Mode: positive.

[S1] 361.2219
Mz 81.070 Int 23 C6H9+
Mz 95.086 Int 21 C7H11+
Mz 104.968 Int 42
Mz 107.086 Int 26 C8H11+
Mz 109.101 Int 25 C8H13+
Mz 119.086 Int 39 C9H11+
Mz 121.102 Int 21 C9H13+
Mz 122.979 Int 32
Mz 129.018 Int 100 C5H5O4+
Mz 185.081 Int 38 C9H13O4+ (C9H20O3 lost)
Mz 221.133 Int 18
Mz 281.154 Int 39
Mz 329.210 Int 20
Mz 346.056 Int 21
Result: Likely formula C18H32O7 ([M+H]+, ion C18H33O7+). (p = 0.76). Elutes at 10.8 min.

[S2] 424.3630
Mz 85.102 Int 16 C6H13+
Mz 89.060 Int 100
Mz 97.102 Int 3
Mz 107.071 Int 2
Mz 111.117 Int 2
Mz 113.133 Int 2
Mz 133.086 Int 64
Mz 151.097 Int 5 C6H15O4+
Mz 169.195 Int 2
Mz 177.112 Int 10
Mz 195.123 Int 4 C8H19O5+
Mz 239.149 Int 39 C10H23O6+ (C12H27N lost)
Mz 257.247 Int 3
Mz 407.336 Int 20
Result: Likely Laureth-5, CCCCCCCCCCCCOCCOCCOCCOCCOCCO or a close isomer (C22H46O6, [M+NH4]+). Class: Organooxygen compounds. (p = 0.82). Elutes at 10.8 min.
Chance of each structure for C22H46O6 [M+NH4]+: Laureth-5, CCCCCCCCCCCCOCCOCCOCCOCCOCCO 0.82; not listed 0.18

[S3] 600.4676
Mz 85.102 Int 17 C6H13+
Mz 87.045 Int 6 C4H7O2+
Mz 89.060 Int 100 C4H9O2+
Mz 97.102 Int 4 C7H13+
Mz 111.117 Int 3
Mz 117.091 Int 8 C6H13O2+
Mz 131.070 Int 2
Mz 133.086 Int 52 C6H13O3+
Mz 177.112 Int 14 C8H17O4+
Mz 221.138 Int 3
Mz 257.247 Int 6
Mz 301.273 Int 4
Mz 415.253 Int 3
Mz 583.441 Int 5
Result: Tentatively CCCCCCCCCCOCC(C)OCC(C)OCCOCCOCCOCCOCCOCCOCCO or a related isomer (C30H62O10, [M+NH4]+). Class: Organooxygen compounds. (p = 0.52). Elutes at 10.8 min.
Chance of each structure for C30H62O10 [M+NH4]+: CCCCCCCCCCOCC(C)OCC(C)OCCOCCOCCOCCOCCOCCOCCO 0.41; Polidocanol, CCCCCCCCCCCCOCCOCCOCCOCCOCCOCCOCCOCCOCCO 0.03; not listed 0.56

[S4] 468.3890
Mz 85.102 Int 10 C6H13+
Mz 87.045 Int 2
Mz 89.060 Int 100
Mz 99.117 Int 1
Mz 107.070 Int 1
Mz 133.086 Int 64
Mz 143.070 Int 2
Mz 151.096 Int 2
Mz 177.112 Int 16
Mz 195.123 Int 5 C8H19O5+
Mz 221.138 Int 1
Mz 239.149 Int 4
Mz 283.175 Int 37 C12H27O7+ (C12H27N lost)
Mz 451.363 Int 7 C24H51O7+ (NH3 lost)
Result: Likely formula C24H50O7 ([M+NH4]+, ion C24H54NO7+). Class: Organooxygen compounds. (p = 0.84). Elutes at 10.8 min.
Chance of each structure for C24H50O7 [M+NH4]+: Hexaethylene glycol monododecyl ether, CCCCCCCCCCCCOCCOCCOCCOCCOCCOCCO 0.38; CCCCCCCCCCC(C)OCCOCCOCCOCCOCCOCCO (in silico) 0.05; not listed 0.57

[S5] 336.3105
Mz 81.071 Int 2
Mz 83.086 Int 2
Mz 85.102 Int 16 C6H13+
Mz 89.060 Int 100
Mz 95.086 Int 2
Mz 97.102 Int 3
Mz 99.117 Int 2
Mz 100.076 Int 4
Mz 107.071 Int 5 C4H11O3+
Mz 109.101 Int 3
Mz 133.086 Int 26
Mz 151.097 Int 82 C6H15O4+ (C12H27N lost)
Mz 251.200 Int 2
Mz 319.284 Int 14
Result: Likely Triethylene Glycol Monododecyl Ether, CCCCCCCCCCCCOCCOCCOCCO or a close isomer (C18H38O4, [M+NH4]+). Class: Organooxygen compounds. (p = 0.72). Elutes at 10.8 min.
Chance of each structure for C18H38O4 [M+NH4]+: Triethylene Glycol Monododecyl Ether, CCCCCCCCCCCCOCCOCCOCCO 0.72; 2-[2-[2-(10-methylundecoxy)ethoxy]ethoxy]ethanol, CC(C)CCCCCCCCCOCCOCCOCCO 0.06; 2-[2-[2-(3-methylundecoxy)ethoxy]ethoxy]ethanol, CCCCCCCCC(C)CCOCCOCCOCCO 0.05; 2-[2-[2-(9-methylundecoxy)ethoxy]ethoxy]ethanol, CCC(C)CCCCCCCCOCCOCCOCCO 0.04; 2-[2-[2-(5-methylundecoxy)ethoxy]ethoxy]ethanol, CCCCCCC(C)CCCCOCCOCCOCCO 0.03; not listed 0.10

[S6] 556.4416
Mz 85.102 Int 16 C6H13+
Mz 87.045 Int 5 C4H7O2+
Mz 89.060 Int 100 C4H9O2+
Mz 97.102 Int 5 C7H13+
Mz 111.117 Int 3
Mz 117.091 Int 7 C6H13O2+
Mz 133.086 Int 60 C6H13O3+
Mz 177.112 Int 17 C8H17O4+
Mz 221.138 Int 4
Mz 257.247 Int 7 C16H33O2+
Mz 283.175 Int 3
Mz 301.273 Int 4
Mz 371.227 Int 6
Mz 539.415 Int 9 C28H59O9+ (NH3 lost)
Result: Tentatively Octaethylene glycol monododecyl ether, CCCCCCCCCCCCOCCOCCOCCOCCOCCOCCOCCOCCO or a related isomer (C28H58O9, [M+NH4]+). Class: Organooxygen compounds. (p = 0.53). Elutes at 10.8 min.
Chance of each structure for C28H58O9 [M+NH4]+: Octaethylene glycol monododecyl ether, CCCCCCCCCCCCOCCOCCOCCOCCOCCOCCOCCOCCO 0.35; not listed 0.65

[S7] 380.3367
Mz 85.102 Int 12 C6H13+
Mz 87.045 Int 1
Mz 89.060 Int 100
Mz 107.071 Int 8 C4H11O3+
Mz 133.086 Int 57
Mz 151.097 Int 11 C6H15O4+
Mz 177.112 Int 10
Mz 195.123 Int 99 C8H19O5+ (C12H27N lost)
Mz 363.310 Int 10
Result: Tentatively 3,6,9,12-Tetraoxatetracosan-1-ol, CCCCCCCCCCCCOCCOCCOCCOCCO or a related isomer (C20H42O5, [M+NH4]+). Class: Organooxygen compounds. (p = 0.69). Elutes at 10.8 min.
Chance of each structure for C20H42O5 [M+NH4]+: 3,6,9,12-Tetraoxatetracosan-1-ol, CCCCCCCCCCCCOCCOCCOCCOCCO 0.69; 2-[2-[2-(2-dodecan-2-yloxyethoxy)ethoxy]ethoxy]ethanol, CCCCCCCCCCC(C)OCCOCCOCCOCCO 0.09; 2-[2-[2-(2-dodecan-3-yloxyethoxy)ethoxy]ethoxy]ethanol, CCCCCCCCCC(CC)OCCOCCOCCOCCO 0.06; not listed 0.16

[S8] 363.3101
Mz 85.102 Int 9 C6H13+
Mz 89.060 Int 91
Mz 93.070 Int 5 C7H9+
Mz 107.071 Int 6 C4H11O3+
Mz 119.086 Int 6 C9H11+
Mz 131.086 Int 9 C10H11+
Mz 133.086 Int 44
Mz 133.101 Int 100 C10H13+
Mz 147.081 Int 6
Mz 151.097 Int 9 C6H15O4+
Mz 171.116 Int 5
Mz 173.096 Int 6
Mz 177.112 Int 7
Mz 195.123 Int 38 C8H19O5+ (C12H24 lost)
Result: Likely 3,6,9,12-Tetraoxatetracosan-1-ol, CCCCCCCCCCCCOCCOCCOCCOCCO or a close isomer (C20H42O5, [M+H]+). Class: Organooxygen compounds. (p = 0.78). Elutes at 10.8 min.
Chance of each structure for C20H42O5 [M+H]+: 3,6,9,12-Tetraoxatetracosan-1-ol, CCCCCCCCCCCCOCCOCCOCCOCCO 0.23; not listed 0.77

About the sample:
Source given for the study: environmental samples
Acquired on: Q Exactive
Preparation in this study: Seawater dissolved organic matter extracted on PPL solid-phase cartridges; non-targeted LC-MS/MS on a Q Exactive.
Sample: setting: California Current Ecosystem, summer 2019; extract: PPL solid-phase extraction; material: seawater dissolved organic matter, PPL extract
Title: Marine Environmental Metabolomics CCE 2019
